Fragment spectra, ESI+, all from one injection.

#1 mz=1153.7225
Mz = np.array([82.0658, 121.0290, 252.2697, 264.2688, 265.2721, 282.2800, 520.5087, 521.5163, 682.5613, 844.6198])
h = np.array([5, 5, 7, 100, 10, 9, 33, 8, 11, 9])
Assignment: [M+H]+ of C57H104N2O21; a weak lead is GM3 d18:1/16:0, CCCCCCCCCCCCCC=CC(O)C(COC1OC(CO)C(OC2OC(CO)C(O)C(OC3(C(=O)O)CC(O)C(NC(C)=O)C(C(O)C(O)CO)O3)C2O)C(O)C1O)NC(=O)CCCCCCCCCCCCCCC or something close to it. Estimated probability 0.67. RT 5.4 min.
Assigned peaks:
m/z 844.6198 C46H86NO12+
m/z 682.5613 C40H76NO7+
m/z 282.2800 C18H36NO+
m/z 264.2688 C18H34N+
m/z 252.2697 C17H34N+
m/z 121.0290 C7H5O2+
m/z 82.0658 C5H8N+
Possible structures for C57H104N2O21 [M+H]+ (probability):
GM3 d18:1/16:0, CCCCCCCCCCCCCC=CC(O)C(COC1OC(CO)C(OC2OC(CO)C(O)C(OC3(C(=O)O)CC(O)C(NC(C)=O)C(C(O)C(O)CO)O3)C2O)C(O)C1O)NC(=O)CCCCCCCCCCCCCCC (0.67)
something else (0.33)

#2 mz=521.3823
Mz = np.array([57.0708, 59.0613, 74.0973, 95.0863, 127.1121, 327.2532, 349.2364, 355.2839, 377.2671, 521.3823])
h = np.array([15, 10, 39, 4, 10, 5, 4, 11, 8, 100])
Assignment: Ion formula C29H54NaO6+; adduct and structure open. Estimated probability 0.99. RT 5.8 min.
Assigned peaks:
m/z 521.3823 precursor
m/z 377.2671 C21H38NaO4+
m/z 355.2839 C19H40NaO4+
m/z 349.2364 C19H34NaO4+
m/z 127.1121 C8H15O+
m/z 95.0863 C7H11+
m/z 57.0708 C4H9+

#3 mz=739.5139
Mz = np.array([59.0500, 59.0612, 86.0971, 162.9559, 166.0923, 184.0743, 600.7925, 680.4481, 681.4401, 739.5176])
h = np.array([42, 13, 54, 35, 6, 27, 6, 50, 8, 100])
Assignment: Fragments with one fitting formula: 86.0971 C5H12N+, 59.0612 C2H7N2+, 59.0500 C3H7O+. Formula: undetermined. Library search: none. RT 5.7 min.

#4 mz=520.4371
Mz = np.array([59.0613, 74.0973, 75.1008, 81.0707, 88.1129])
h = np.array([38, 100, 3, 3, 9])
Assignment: Fragments with one fitting formula: 88.1129 C5H14N+, 74.0973 C4H12N+, 59.0613 C2H7N2+. Formula: undetermined. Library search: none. RT 5.8 min.

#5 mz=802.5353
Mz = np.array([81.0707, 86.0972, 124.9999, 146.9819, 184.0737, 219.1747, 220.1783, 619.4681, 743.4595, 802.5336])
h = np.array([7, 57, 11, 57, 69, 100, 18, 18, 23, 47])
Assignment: Likely the lipid PC 38:8 (C46H76NO8P, [M+H]+). A better scan would help confirm this. Estimated probability 0.77. RT 5.5 min.
Assigned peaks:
m/z 802.5336 precursor
m/z 219.1747 C15H23O+
m/z 184.0737 C5H15NO4P+
m/z 124.9999 C2H6O4P+
m/z 86.0972 C5H12N+
m/z 81.0707 C6H9+

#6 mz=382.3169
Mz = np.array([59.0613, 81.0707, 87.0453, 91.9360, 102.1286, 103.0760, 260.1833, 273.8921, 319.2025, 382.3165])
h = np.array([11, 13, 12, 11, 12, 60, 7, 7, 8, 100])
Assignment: Fragments with one fitting formula: 102.1286 C6H16N+, 87.0453 C4H7O2+, 81.0707 C6H9+, 59.0613 C2H7N2+. Formula candidates: C20H40N5O2+ 0.15. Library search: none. RT 5.8 min.

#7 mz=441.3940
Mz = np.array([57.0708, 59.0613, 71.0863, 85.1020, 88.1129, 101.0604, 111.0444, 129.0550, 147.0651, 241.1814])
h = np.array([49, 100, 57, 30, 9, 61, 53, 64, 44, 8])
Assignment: Ion C27H53O4+, likely [M+H]+ of C27H52O4; structure open. Likely class: Fatty Acyls. Estimated probability 0.90. RT 5.7 min.
Assigned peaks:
m/z 241.1814 C14H25O3+
m/z 147.0651 C6H11O4+
m/z 129.0550 C6H9O3+
m/z 111.0444 C6H7O2+
m/z 101.0604 C5H9O2+
m/z 85.1020 C6H13+
m/z 71.0863 C5H11+
m/z 57.0708 C4H9+
Possible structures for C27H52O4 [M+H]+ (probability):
CCCCCCCCCCCCCOC(=O)CCCCC(=O)OCCCCCCCC (in silico) (0.14)
something else (0.86)

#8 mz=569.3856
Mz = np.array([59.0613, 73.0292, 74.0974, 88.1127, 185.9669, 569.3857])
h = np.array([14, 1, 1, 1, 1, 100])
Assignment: Ion formula C30H58NaO6S+; adduct and structure open. This ion alone may not settle the call. RT 6.0 min.

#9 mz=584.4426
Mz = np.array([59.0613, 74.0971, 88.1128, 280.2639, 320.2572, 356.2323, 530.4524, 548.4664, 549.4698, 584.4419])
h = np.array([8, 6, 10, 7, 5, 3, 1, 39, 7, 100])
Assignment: Neutral losses: HCl to 548.4664. Fragments with one fitting formula: 88.1128 C5H14N+, 74.0971 C4H12N+, 59.0613 C2H7N2+. Formula: undetermined. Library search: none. RT 6.1 min.

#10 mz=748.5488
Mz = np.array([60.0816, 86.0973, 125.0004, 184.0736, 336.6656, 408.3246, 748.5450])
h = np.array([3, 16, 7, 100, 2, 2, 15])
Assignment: Likely the lipid PC 32:1;O (C40H78NO9P, [M+H]+). Estimated probability 0.81. RT 5.7 min.
Assigned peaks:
m/z 748.5450 precursor
m/z 184.0736 C5H15NO4P+
m/z 125.0004 C2H6O4P+
m/z 86.0973 C5H12N+

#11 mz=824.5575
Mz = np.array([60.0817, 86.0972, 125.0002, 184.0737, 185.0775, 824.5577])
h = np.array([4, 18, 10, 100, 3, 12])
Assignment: Ion formula probably C44H84KNO8P+. This ion alone may not settle the call. Estimated probability 0.53. RT 6.0 min.
Assigned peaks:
m/z 824.5577 precursor
m/z 86.0972 C5H12N+

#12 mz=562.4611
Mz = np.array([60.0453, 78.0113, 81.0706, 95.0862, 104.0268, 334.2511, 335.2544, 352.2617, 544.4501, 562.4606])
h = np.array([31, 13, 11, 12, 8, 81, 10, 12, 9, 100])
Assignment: Fragments with one fitting formula: 95.0862 C7H11+, 81.0706 C6H9+, 60.0453 C2H6NO+. Formula candidates: C31H65NO5P+ 0.19. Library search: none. RT 6.1 min.

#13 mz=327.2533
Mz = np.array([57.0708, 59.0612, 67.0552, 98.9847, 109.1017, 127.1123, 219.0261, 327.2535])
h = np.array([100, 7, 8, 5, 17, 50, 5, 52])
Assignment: Ion formula probably C19H35O4+. RT 5.9 min.
Assigned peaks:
m/z 327.2535 precursor
m/z 127.1123 C8H15O+
m/z 109.1017 C8H13+
m/z 67.0552 C5H7+
m/z 57.0708 C4H9+

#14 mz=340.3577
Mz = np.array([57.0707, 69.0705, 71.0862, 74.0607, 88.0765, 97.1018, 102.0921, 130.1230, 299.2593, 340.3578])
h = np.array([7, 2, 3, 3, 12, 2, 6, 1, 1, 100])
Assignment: [M+H]+ of C22H45NO; a weak lead is Docosanamide, CCCCCCCCCCCCCCCCCCCCCC(N)=O or something close to it. Likely class: Fatty Acyls. Estimated probability 0.64. RT 5.5 min.
Assigned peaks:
m/z 340.3578 precursor
m/z 130.1230 C7H16NO+
m/z 102.0921 C5H12NO+
m/z 97.1018 C7H13+
m/z 88.0765 C4H10NO+
m/z 74.0607 C3H8NO+
m/z 71.0862 C5H11+
m/z 69.0705 C5H9+
m/z 57.0707 C4H9+
Possible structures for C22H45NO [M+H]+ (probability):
Docosanamide, CCCCCCCCCCCCCCCCCCCCCC(N)=O (0.64)
something else (0.36)

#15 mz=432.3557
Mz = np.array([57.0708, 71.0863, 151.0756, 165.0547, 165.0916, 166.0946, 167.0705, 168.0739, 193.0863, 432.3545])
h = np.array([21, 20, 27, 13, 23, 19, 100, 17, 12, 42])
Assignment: Ion formula probably C28H47O3+. The selected precursor is its M+1 isotope peak. Estimated probability 0.69. RT 5.4 min.

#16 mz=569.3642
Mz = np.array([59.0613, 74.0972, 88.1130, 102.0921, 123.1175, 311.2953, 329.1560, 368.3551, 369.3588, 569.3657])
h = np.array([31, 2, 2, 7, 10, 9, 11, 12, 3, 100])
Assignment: Fragments with one fitting formula: 123.1175 C9H15+, 102.0921 C5H12NO+, 88.1130 C5H14N+, 74.0972 C4H12N+, 59.0613 C2H7N2+. Formula: undetermined. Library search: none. RT 5.9 min.

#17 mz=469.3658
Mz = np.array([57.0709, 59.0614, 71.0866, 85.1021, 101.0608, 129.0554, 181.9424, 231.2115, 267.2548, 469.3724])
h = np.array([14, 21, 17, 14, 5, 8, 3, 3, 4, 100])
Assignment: Fragments with one fitting formula: 101.0608 C5H9O2+, 85.1021 C6H13+, 71.0866 C5H11+, 59.0614 C2H7N2+, 57.0709 C4H9+. Formula candidates: C26H49N2O5+ 0.18. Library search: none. RT 5.5 min.

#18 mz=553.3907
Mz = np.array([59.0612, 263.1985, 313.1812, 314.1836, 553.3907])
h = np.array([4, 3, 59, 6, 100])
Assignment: Ion C30H58NaO5S+, likely [M+Na]+ of C30H58O5S; structure open. Estimated probability 0.71. RT 5.8 min.
Assigned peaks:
m/z 553.3907 precursor
m/z 313.1812 C15H30NaO3S+
m/z 263.1985 C15H28NaO2+
Possible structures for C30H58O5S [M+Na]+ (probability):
Didodecyl 3,3'-sulphinylbispropionate, CCCCCCCCCCCCOC(=O)CC[S+]([O-])CCC(=O)OCCCCCCCCCCCC (0.37)
something else (0.63)

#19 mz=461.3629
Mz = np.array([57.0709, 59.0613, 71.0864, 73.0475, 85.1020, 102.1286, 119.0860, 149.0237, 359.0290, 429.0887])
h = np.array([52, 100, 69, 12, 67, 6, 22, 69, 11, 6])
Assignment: Ion formula C29H49O4+; adduct and structure open. Likely class: Benzene and substituted derivatives. Estimated probability 1.00. RT 5.7 min.
Assigned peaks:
m/z 149.0237 C8H5O3+
m/z 119.0860 C9H11+
m/z 85.1020 C6H13+
m/z 71.0864 C5H11+
m/z 57.0709 C4H9+

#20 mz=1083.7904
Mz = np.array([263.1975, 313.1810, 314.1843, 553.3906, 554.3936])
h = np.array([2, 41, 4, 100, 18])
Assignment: Ion formula probably C60H116NaO10S2+. This ion alone may not settle the call. Some main peaks are unassigned, so the spectrum may be mixed. RT 5.9 min.

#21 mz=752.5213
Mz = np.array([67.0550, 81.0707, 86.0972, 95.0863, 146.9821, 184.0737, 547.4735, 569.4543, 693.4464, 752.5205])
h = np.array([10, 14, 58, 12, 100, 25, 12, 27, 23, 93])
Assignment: Ion C40H76NNaO8P+, likely [M+Na]+ of C40H76NO8P; structure open. Likely class: Glycerophospholipids. Estimated probability 0.88. RT 6.0 min.
Assigned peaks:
m/z 752.5205 precursor
m/z 693.4464 C37H67NaO8P+ (C3H9N lost)
m/z 146.9821 C2H5NaO4P+
m/z 95.0863 C7H11+
m/z 86.0972 C5H12N+
m/z 81.0707 C6H9+
m/z 67.0550 C5H7+

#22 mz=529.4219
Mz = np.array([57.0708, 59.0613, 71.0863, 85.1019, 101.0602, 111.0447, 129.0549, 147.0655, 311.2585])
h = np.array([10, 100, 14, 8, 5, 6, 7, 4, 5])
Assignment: Ion formula probably C29H57N2O6+. This ion alone may not settle the call. Estimated probability 0.89. RT 5.7 min.
Assigned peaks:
m/z 311.2585 C19H35O3+
m/z 129.0549 C6H9O3+
m/z 111.0447 C6H7O2+
m/z 101.0602 C5H9O2+
m/z 85.1019 C6H13+
m/z 71.0863 C5H11+
m/z 59.0613 C2H7N2+
m/z 57.0708 C4H9+

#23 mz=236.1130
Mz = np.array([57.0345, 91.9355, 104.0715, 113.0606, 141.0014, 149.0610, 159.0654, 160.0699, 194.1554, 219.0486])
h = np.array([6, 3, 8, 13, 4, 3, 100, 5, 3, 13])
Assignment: Likely triacetin, CC(=O)OCC(COC(C)=O)OC(C)=O or a close isomer (C9H14O6, [M+NH4]+). Estimated probability 0.84. RT 5.5 min.
Assigned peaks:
m/z 159.0654 C7H11O4+ (C2H7NO2 lost)
m/z 113.0606 C6H9O2+
m/z 57.0345 C3H5O+
Possible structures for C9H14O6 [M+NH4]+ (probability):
triacetin, CC(=O)OCC(COC(C)=O)OC(C)=O (0.42)
1,1-diacetyloxypropan-2-yl acetate, CC(=O)OC(C)C(OC(C)=O)OC(C)=O (0.04)
something else (0.54)

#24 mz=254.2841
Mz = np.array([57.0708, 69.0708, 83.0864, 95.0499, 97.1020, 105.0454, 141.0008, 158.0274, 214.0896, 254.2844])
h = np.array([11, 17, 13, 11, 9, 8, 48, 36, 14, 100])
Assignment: Fragments with one fitting formula: 97.1020 C7H13+, 83.0864 C6H11+, 69.0708 C5H9+, 57.0708 C4H9+. Formula: undetermined. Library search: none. RT 5.7 min.

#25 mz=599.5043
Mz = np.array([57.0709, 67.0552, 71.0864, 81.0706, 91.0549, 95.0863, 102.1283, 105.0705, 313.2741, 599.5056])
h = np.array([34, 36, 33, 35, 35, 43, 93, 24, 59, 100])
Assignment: Ion formula probably C39H67O4+. Estimated probability 0.52. RT 5.8 min.
Assigned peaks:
m/z 599.5056 precursor
m/z 313.2741 C19H37O3+
m/z 105.0705 C8H9+
m/z 95.0863 C7H11+
m/z 91.0549 C7H7+
m/z 81.0706 C6H9+
m/z 71.0864 C5H11+
m/z 67.0552 C5H7+
m/z 57.0709 C4H9+

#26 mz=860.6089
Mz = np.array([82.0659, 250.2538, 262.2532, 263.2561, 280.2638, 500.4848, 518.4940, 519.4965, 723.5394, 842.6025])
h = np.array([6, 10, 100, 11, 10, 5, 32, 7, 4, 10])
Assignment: A weak lead: Hex2Cer 34:2;O2, C46H85NO13, [M+H]+. Estimated probability 0.78. RT 5.7 min.
Assigned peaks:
m/z 842.6025 C46H84NO12+ (H2O lost)
m/z 518.4940 C34H64NO2+
m/z 500.4848 C34H62NO+
m/z 280.2638 C18H34NO+
m/z 262.2532 C18H32N+
m/z 250.2538 C17H32N+
m/z 82.0659 C5H8N+

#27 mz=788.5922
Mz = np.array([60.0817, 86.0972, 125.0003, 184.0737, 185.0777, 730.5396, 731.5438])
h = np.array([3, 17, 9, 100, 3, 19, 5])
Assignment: Ion formula probably C42H83N3O8P+. Estimated probability 0.67. RT 6.0 min.
Assigned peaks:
m/z 730.5396 C40H77NO8P+ (C2H6N2 lost)
m/z 125.0003 C2H6O4P+
m/z 86.0972 C5H12N+

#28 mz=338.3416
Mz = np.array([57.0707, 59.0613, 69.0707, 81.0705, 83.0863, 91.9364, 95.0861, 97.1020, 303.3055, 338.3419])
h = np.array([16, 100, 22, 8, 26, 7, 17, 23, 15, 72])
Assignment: Ion formula C22H44NO+; adduct and structure open. Estimated probability 0.97. RT 5.7 min.
Assigned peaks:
m/z 338.3419 precursor
m/z 303.3055 C22H39+ (H2O + NH3 lost)
m/z 97.1020 C7H13+
m/z 95.0861 C7H11+
m/z 83.0863 C6H11+
m/z 81.0705 C6H9+
m/z 69.0707 C5H9+
m/z 57.0707 C4H9+

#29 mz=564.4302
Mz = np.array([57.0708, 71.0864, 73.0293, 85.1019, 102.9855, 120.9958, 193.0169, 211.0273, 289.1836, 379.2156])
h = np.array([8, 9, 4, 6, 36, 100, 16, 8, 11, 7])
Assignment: [M+NH4]+ of C30H58O6S; a weak lead is Propanoic acid, 3,3'-sulfonylbis-, didodecyl ester, CCCCCCCCCCCCOC(=O)CCS(=O)(=O)CCC(=O)OCCCCCCCCCCCC or something close to it. Likely class: Carboxylic acids and derivatives. Estimated probability 0.51. RT 6.0 min.
Assigned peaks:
m/z 379.2156 C18H35O6S+
m/z 289.1836 C15H29O3S+
m/z 120.9958 C3H5O3S+
m/z 102.9855 C3H3O2S+
m/z 85.1019 C6H13+
m/z 73.0293 C3H5O2+
m/z 71.0864 C5H11+
m/z 57.0708 C4H9+
Possible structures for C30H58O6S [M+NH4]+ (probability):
Propanoic acid, 3,3'-sulfonylbis-, didodecyl ester, CCCCCCCCCCCCOC(=O)CCS(=O)(=O)CCC(=O)OCCCCCCCCCCCC (0.51)
CC(C)CCCCCCCCCOC(=O)CCS(=O)(=O)CCC(=O)OCCCCCCCCCC(C)C (in silico) (0.04)
something else (0.45)

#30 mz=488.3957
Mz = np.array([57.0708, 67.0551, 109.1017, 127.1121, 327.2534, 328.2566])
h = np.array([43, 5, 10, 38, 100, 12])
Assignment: Ion formula probably C27H54NO6+. RT 5.6 min.
Assigned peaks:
m/z 327.2534 C19H35O4+
m/z 127.1121 C8H15O+
m/z 109.1017 C8H13+
m/z 67.0551 C5H7+
m/z 57.0708 C4H9+

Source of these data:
Organism or sample type: Homo sapiens
Study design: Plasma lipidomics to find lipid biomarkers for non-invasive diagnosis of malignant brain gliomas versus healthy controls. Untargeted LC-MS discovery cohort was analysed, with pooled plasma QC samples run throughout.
Extract: chloroform/methanol (2:1)
Material: plasma
Title: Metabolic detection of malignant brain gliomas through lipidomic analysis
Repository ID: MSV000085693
